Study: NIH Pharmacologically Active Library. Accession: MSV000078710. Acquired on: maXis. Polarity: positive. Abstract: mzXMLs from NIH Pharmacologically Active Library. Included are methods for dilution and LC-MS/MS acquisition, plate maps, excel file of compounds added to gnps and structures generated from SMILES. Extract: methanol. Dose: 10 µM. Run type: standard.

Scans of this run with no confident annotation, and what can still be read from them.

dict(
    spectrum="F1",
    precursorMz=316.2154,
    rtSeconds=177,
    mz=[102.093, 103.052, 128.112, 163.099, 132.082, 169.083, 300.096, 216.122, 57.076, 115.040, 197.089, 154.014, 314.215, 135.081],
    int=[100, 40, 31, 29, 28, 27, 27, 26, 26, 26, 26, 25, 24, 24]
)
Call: Ion formula probably C16H30NO5+. This scan alone may not settle the call. Some main peaks are unassigned, so the spectrum may be mixed.

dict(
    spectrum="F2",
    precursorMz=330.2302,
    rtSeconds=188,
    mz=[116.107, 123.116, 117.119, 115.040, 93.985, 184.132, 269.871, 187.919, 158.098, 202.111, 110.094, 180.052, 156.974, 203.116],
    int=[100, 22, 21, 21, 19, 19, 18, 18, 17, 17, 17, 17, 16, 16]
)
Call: Ion C17H32NO5+, likely [M+H]+ of C17H31NO5; structure open. This scan alone may not settle the call. Confidence 0.82.
Assigned peaks: 115.040 = C5H7O3+ | 116.107 = C6H14NO+ | 123.116 = C9H15+ | 158.098 = C11H12N+ (C6H20O5 lost) | 184.132 = C10H18NO2+ (C7H14O3 lost)

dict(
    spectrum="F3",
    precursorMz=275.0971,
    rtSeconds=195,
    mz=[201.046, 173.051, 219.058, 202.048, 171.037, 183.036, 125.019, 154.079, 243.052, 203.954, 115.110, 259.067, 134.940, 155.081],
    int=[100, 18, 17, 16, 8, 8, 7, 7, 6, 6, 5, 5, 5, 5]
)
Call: Likely calcium adduct ion: CaC14H19O3+. Confidence 0.70.

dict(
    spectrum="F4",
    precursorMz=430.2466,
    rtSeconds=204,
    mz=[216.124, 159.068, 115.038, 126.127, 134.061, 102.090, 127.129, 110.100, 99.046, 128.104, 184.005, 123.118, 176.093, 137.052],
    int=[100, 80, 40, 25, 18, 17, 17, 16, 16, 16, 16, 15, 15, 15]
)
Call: Likely COC(=O)CCC(=O)OCCN1C(C)(C)CC(OC(=O)CCC(=O)OC)CC1(C)C (C21H35NO8, [M+H]+). This scan alone may not settle the call. Confidence 0.72.
Assigned peaks: 102.090 = C5H12NO+ | 115.038 = C5H7O3+ from *C(=O)CCC(=O)OC | 123.118 = C9H15+ | 126.127 = C8H16N+ | 134.061 = C8H8NO+ | 176.093 = C7H14NO4+ | 216.124 = C10H18NO4+
Ranked candidates for C21H35NO8 [M+H]+: COC(=O)CCC(=O)OCCN1C(C)(C)CC(OC(=O)CCC(=O)OC)CC1(C)C, p=0.72 | other, p=0.28

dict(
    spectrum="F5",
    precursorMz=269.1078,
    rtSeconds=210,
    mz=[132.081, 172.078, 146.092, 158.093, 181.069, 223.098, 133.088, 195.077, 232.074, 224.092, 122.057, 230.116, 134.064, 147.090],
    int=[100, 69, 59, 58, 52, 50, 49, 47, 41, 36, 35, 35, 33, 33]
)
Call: Ion formula probably C17H14N2Na+. This ion alone may not settle the call. Some main peaks are unassigned, so the spectrum may be mixed.

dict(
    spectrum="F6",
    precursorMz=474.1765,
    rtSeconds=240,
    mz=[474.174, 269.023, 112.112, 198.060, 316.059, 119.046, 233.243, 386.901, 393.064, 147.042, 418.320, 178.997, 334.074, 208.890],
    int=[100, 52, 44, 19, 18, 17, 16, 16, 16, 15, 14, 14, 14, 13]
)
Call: Tentatively raloxifene, O=C(c1ccc(OCCN2CCCCC2)cc1)c1c(-c2ccc(O)cc2)sc2cc(O)ccc12 (C28H27NO4S, [M+H]+). Confidence 0.58.
Assigned peaks: 112.112 = C7H14N+ | 147.042 = C9H7O2+ | 198.060 = C9H12NO2S+ | 316.059 = C19H10NO4+ (C9H18S lost) | 474.174 = precursor
Ranked candidates for C28H27NO4S [M+H]+: raloxifene, O=C(c1ccc(OCCN2CCCCC2)cc1)c1c(-c2ccc(O)cc2)sc2cc(O)ccc12, p=0.58 | other, p=0.42

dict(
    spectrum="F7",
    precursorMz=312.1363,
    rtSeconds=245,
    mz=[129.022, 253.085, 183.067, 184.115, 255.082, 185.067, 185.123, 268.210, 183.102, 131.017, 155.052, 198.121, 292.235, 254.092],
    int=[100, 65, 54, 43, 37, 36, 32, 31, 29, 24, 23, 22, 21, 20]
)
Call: Tentatively 5-(N,N-Hexamethylene)amiloride, N=C(N)NC(=O)c1nc(Cl)c(N2CCCCCC2)nc1N (C12H18ClN7O, [M+H]+). Some main peaks are unassigned, so the spectrum may be mixed.

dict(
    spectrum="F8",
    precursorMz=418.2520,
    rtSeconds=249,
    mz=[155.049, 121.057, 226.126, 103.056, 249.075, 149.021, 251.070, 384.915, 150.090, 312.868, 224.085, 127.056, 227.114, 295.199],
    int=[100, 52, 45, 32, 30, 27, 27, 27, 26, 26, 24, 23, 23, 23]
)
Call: Ion formula probably C26H32N3O2+. This scan alone may not settle the call. Some main peaks are unassigned, so the spectrum may be mixed.
